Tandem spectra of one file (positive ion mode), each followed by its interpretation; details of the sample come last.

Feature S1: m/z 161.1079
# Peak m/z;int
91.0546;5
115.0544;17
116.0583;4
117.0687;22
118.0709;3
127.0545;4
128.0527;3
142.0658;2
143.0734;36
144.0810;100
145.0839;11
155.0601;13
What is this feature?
Likely Tryptamine, NCCc1c[nH]c2ccccc12 (C10H12N2, [M+H]+). Class: Indoles and derivatives. It comes off at 2.1 min.
Structure candidates for C10H12N2 [M+H]+, most likely first: 83% Tryptamine, NCCc1c[nH]c2ccccc12 | 17% other

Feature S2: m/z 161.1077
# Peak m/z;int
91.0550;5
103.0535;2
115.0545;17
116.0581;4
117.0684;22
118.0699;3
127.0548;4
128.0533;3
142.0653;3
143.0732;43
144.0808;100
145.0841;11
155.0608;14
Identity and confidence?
Assigned ions: 115.0545 C9H7+, 91.0550 C7H7+. Likely Tryptamine, NCCc1c[nH]c2ccccc12 (C10H12N2, [M+H]+). Class: Indoles and derivatives. It comes off at 2.2 min.
Structure candidates for C10H12N2 [M+H]+, most likely first: 83% Tryptamine, NCCc1c[nH]c2ccccc12 | 17% other

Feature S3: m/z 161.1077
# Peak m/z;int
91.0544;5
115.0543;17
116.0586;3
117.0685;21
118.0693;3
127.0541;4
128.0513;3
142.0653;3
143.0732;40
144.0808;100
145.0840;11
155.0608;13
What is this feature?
Fragment formulas: 115.0543 C9H7+, 91.0544 C7H7+. Likely Tryptamine, NCCc1c[nH]c2ccccc12 (C10H12N2, [M+H]+). Class: Indoles and derivatives. It comes off at 2.2 min.
Structure candidates for C10H12N2 [M+H]+, most likely first: 83% Tryptamine, NCCc1c[nH]c2ccccc12 | 17% other

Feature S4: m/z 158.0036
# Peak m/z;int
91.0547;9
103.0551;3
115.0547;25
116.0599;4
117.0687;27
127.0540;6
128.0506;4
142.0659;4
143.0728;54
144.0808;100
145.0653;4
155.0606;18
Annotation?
Formula: undetermined. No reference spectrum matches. It comes off at 2.3 min.

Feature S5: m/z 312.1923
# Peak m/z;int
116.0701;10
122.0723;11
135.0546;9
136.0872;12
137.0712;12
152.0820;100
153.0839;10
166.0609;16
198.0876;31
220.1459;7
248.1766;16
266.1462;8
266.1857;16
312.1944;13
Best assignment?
Mass differences fit CH2O2 to 266.1857, CH2O2 + H2O to 248.1766. Likely formula C15H25N3O4 ([M+H]+, ion C15H26N3O4+). A better scan would help confirm this. It comes off at 2.9 min.

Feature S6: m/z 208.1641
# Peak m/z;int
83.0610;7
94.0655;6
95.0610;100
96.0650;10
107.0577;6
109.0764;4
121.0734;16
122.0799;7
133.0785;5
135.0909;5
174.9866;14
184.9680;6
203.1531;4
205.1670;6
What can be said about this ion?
Formula: undetermined. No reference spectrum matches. It comes off at 3.0 min.

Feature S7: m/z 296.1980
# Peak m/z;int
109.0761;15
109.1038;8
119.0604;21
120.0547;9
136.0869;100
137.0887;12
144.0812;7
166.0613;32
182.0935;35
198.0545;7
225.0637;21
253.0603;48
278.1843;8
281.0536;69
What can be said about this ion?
Small ions: 136.0869 C7H10N3+, 119.0604 C7H7N2+, 109.0761 C6H9N2+. Formula: undetermined. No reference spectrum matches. It comes off at 3.1 min.

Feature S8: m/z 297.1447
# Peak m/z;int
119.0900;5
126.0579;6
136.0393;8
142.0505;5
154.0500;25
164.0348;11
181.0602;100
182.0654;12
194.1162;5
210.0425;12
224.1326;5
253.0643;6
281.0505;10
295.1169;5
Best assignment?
Peaks explained: 181.0602 C8H9N2O3+, 154.0500 C7H8NO3+. Tentative composition C14H21N2O5+. Class: Carboxylic acids and derivatives. It comes off at 3.3 min.

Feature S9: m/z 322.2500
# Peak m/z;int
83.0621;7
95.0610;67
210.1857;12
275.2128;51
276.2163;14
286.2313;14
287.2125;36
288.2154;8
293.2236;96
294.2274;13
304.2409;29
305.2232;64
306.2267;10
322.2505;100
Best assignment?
Mass differences fit NH3 to 305.2232, H2O + NH3 to 287.2125. Likely formula C18H31N3O2 ([M+H]+, ion C18H32N3O2+). It comes off at 3.7 min.
Structure candidates for C18H31N3O2 [M+H]+, most likely first: 16% O=C(O)CCCCCCCCCCCC1NCCc2[nH]cnc21 (in silico) | 84% other

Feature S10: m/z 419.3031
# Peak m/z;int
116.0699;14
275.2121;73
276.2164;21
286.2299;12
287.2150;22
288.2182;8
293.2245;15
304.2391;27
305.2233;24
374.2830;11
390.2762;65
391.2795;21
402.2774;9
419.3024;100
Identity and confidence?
Mass differences fit NH3 to 402.2774, CH3NO to 374.2830. Formula candidates: C23H39N4O3+, score 0.66. The first would be C23H38N4O3 as [M+H]+. Under C23H39N4O3+: assigned ions: 390.2762 C22H36N3O3+, 305.2233 C18H29N2O2+, 304.2391 C18H30N3O+, 275.2121 C17H27N2O+. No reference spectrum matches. It comes off at 3.8 min.

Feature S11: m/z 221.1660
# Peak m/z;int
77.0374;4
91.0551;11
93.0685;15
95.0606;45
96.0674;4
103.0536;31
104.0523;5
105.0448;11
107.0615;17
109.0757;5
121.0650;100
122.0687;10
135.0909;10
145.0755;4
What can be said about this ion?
Small ions: 121.0650 C8H9O+, 105.0448 C6H5N2+, 95.0606 C5H7N2+, 91.0551 C7H7+. Formula: undetermined. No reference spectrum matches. It comes off at 4.0 min.

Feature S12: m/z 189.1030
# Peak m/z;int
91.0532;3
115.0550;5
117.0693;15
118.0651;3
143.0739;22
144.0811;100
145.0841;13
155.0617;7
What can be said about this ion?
Peaks explained: 117.0693 C9H9+, 115.0550 C9H7+. [M+H]+ of C11H12N2O; best candidate, uncertain: N-[2-(1H-indol-3-yl)ethyl]formamide, O=CNCCc1c[nH]c2ccccc12. Class: Indoles and derivatives. It comes off at 4.1 min.
Structure candidates for C11H12N2O [M+H]+, most likely first: 55% N-[2-(1H-indol-3-yl)ethyl]formamide, O=CNCCc1c[nH]c2ccccc12 | 6% N-[1-(1H-indol-3-yl)ethyl]formamide, CC(NC=O)c1c[nH]c2ccccc12 | 39% other

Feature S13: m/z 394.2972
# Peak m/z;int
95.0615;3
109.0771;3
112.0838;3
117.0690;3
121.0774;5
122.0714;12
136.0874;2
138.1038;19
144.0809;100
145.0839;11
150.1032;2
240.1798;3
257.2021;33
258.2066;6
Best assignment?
Small ions: 122.0714 C6H8N3+. Formula: undetermined. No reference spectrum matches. It comes off at 4.2 min.

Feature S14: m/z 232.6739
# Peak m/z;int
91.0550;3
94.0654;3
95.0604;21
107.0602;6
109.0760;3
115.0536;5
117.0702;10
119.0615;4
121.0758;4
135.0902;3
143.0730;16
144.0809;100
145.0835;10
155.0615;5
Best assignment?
Formula: undetermined. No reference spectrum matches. It comes off at 4.5 min.

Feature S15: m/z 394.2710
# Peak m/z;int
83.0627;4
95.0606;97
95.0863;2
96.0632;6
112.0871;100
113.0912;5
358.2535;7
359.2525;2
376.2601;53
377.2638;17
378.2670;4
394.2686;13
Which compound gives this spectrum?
Mass differences fit H2O to 376.2601. Likely formula C21H35N3O4 ([M+H]+, ion C21H36N3O4+). Class: Fatty Acyls. It comes off at 4.5 min.

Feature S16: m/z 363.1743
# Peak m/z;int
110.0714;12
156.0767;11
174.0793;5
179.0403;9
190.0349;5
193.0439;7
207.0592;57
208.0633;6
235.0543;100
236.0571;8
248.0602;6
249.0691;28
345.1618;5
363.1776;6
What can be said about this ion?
Small ions: 156.0767 C6H10N3O2+, 110.0714 C5H8N3+. Formula candidates: C19H27N2O3S+, score 0.35. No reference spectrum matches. It comes off at 4.6 min.

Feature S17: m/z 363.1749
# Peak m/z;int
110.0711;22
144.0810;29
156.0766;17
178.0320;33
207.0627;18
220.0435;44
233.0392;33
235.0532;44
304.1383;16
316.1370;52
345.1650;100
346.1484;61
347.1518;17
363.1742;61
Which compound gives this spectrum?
Mass differences fit NH3 to 346.1484, H2O to 345.1650. Small ions: 156.0766 C6H10N3O2+, 110.0711 C5H8N3+. Often a marker: 110.0711 (histidine immonium); isomers are possible. Formula candidates: C19H27N2O3S+, score 0.32; C13H28N2NaO8+, score 0.12. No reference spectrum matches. It comes off at 4.6 min.

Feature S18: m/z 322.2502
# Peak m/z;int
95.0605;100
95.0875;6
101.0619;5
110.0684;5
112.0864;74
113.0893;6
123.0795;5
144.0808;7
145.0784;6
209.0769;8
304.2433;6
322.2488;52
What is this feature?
Fragment formulas: 112.0864 C5H10N3+, 95.0605 C5H7N2+. Likely formula C18H31N3O2 ([M+H]+, ion C18H32N3O2+). Class: Fatty Acyls. It comes off at 4.7 min.

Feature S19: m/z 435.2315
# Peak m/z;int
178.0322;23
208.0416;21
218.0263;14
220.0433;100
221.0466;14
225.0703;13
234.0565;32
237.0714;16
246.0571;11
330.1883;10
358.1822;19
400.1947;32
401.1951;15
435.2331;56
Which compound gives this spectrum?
Mass differences fit H2O + NH3 to 400.1947. Fragments: 400.1947 C23H30NO3S+, 330.1883 C20H28NOS+, 220.0433 C11H10NO2S+, 178.0322 C9H8NOS+. Tentative composition C23H35N2O4S+. It comes off at 4.9 min.

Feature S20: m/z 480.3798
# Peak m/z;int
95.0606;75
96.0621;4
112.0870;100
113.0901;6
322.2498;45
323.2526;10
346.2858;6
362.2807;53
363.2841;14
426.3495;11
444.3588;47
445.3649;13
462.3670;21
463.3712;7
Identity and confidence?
Mass differences fit 2 H2O to 444.3588, 3 H2O to 426.3495. Formula candidates: C27H50N3O4+, score 0.60. The first would be C27H49N3O4 as [M+H]+. Under C27H50N3O4+: main product ions: 444.3588 C27H46N3O2+, 426.3495 C27H44N3O+, 362.2807 C21H36N3O2+, 322.2498 C18H32N3O2+, 112.0870 C5H10N3+, 95.0606 C5H7N2+. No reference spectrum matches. It comes off at 5.1 min.

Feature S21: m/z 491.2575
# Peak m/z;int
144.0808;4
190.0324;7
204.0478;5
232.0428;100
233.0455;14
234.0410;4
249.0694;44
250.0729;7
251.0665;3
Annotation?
Formula candidates: C26H39N2O5S+, score 0.20. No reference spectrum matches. It comes off at 5.1 min.

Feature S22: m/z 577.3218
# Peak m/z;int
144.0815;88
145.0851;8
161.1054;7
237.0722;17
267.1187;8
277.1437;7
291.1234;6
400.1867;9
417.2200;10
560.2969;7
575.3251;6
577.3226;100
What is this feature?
Formula candidates: C29H45N4O8+, score 0.11. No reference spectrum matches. It comes off at 5.4 min.

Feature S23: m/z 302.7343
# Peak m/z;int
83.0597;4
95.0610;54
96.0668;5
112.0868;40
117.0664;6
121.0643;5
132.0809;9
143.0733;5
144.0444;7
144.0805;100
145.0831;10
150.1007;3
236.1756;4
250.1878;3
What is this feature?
Small ions: 95.0610 C5H7N2+. Formula: undetermined. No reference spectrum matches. It comes off at 5.5 min.

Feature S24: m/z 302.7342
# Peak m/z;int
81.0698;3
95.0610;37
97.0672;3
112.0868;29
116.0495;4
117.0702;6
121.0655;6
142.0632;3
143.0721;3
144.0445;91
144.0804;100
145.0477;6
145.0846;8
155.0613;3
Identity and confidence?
Small ions: 95.0610 C5H7N2+. Formula: undetermined. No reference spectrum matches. It comes off at 5.5 min.

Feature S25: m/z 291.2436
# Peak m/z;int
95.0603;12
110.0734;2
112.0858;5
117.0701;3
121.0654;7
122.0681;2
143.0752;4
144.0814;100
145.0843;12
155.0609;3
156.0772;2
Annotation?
Formula candidates: C18H31N2O+, score 0.65. The first would be C18H30N2O as [M+H]+. Under C18H31N2O+: fragments: 121.0654 C8H9O+, 95.0603 C5H7N2+. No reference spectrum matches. It comes off at 5.6 min.

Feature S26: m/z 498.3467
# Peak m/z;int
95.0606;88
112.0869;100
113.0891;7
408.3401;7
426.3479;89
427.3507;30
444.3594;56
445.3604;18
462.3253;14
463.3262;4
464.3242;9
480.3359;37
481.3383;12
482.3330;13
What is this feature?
Mass differences fit H2O to 480.3359, 2 H2O to 462.3253. Small ions: 112.0869 C5H10N3+, 95.0606 C5H7N2+. Formula: undetermined. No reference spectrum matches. It comes off at 5.7 min.

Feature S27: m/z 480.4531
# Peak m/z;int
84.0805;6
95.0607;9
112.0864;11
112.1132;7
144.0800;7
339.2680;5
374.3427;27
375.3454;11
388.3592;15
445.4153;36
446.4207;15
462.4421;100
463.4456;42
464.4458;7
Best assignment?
Mass differences fit H2O to 462.4421, H2O + NH3 to 445.4153. Small ions: 112.0864 C5H10N3+, 95.0607 C5H7N2+, 84.0805 C5H10N+. Formula: undetermined. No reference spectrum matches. It comes off at 5.7 min.

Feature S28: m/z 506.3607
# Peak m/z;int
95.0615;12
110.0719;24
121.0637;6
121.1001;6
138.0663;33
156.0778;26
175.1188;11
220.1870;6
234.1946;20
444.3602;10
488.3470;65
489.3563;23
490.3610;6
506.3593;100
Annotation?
Small ions: 138.0663 C6H8N3O+. Formula candidates: C28H48N3O5+, score 0.15. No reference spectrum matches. It comes off at 5.8 min.

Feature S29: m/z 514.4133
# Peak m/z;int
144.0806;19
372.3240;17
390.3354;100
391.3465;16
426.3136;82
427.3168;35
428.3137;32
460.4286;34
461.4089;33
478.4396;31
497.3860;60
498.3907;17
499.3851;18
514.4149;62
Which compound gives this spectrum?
Mass differences fit NH3 to 497.3860. Formula candidates: C29H56NO6+, score 0.12. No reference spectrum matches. It comes off at 6.1 min.

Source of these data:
Instrument: maXis
This injection: material: synthetic N-acyl amide mixture from C22:2 fatty acid; run type: standard; method: LC-MS/MS positive mode, maXis Q-ToF
Project: Synthetic mixtures of acyl amides
Repository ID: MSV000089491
